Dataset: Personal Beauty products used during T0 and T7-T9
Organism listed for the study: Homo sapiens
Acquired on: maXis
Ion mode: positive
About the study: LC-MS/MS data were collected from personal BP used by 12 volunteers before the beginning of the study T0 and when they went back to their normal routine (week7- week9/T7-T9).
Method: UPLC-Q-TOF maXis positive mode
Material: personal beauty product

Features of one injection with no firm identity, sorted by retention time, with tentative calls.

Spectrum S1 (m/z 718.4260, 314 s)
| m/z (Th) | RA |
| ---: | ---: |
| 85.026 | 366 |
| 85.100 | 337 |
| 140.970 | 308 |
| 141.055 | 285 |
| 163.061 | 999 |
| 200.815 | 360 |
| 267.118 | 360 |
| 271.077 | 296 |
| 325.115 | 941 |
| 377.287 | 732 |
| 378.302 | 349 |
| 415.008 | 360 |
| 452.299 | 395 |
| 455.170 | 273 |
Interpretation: No formula scored well. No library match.

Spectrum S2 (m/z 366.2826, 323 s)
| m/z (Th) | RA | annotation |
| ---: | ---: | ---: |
| 85.028 | 419 | C4H5O2+ |
| 85.103 | 78 |  |
| 86.032 | 161 |  |
| 97.027 | 250 | C5H5O2+ |
| 100.073 | 73 |  |
| 127.041 | 486 |  |
| 129.056 | 87 |  |
| 145.050 | 999 | C6H9O4+ |
| 163.017 | 92 |  |
| 163.059 | 421 | C6H11O5+ |
| 180.089 | 103 |  |
| 341.130 | 96 |  |
| 359.142 | 148 |  |
| 366.280 | 134 |  |
Interpretation: Likely formula C18H36O6 ([M+NH4]+, ion C18H40NO6+). This scan alone may not settle the call. Estimated probability 0.81.
Possible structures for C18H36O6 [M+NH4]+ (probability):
- Lauryl glucoside, CCCCCCCCCCCCOC1OC(CO)C(O)C(O)C1O: 39%
- 4-dodecoxy-6-(hydroxymethyl)oxane-2,3,5-triol, CCCCCCCCCCCCOC1C(O)C(O)OC(CO)C1O: 6%
- 3-dodecoxy-6-(hydroxymethyl)oxane-2,4,5-triol, CCCCCCCCCCCCOC1C(O)OC(CO)C(O)C1O: 4%
- not listed: 51%

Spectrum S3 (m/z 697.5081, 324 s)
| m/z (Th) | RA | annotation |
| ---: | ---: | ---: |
| 85.028 | 157 | C4H5O2+ |
| 91.038 | 36 |  |
| 97.027 | 55 | C5H5O2+ |
| 109.027 | 52 | C6H5O2+ |
| 115.038 | 21 |  |
| 127.038 | 214 | C6H7O3+ |
| 145.050 | 999 | C6H9O4+ |
| 146.052 | 62 |  |
| 163.060 | 856 | C6H11O5+ |
| 164.063 | 62 |  |
| 289.092 | 23 |  |
| 325.113 | 175 | C12H21O10+ |
| 349.258 | 344 | C18H37O6+ |
| 350.262 | 38 |  |
Interpretation: Ion formula probably C36H73O12+. Another ion of the same compound would help confirm this. Estimated probability 0.68.
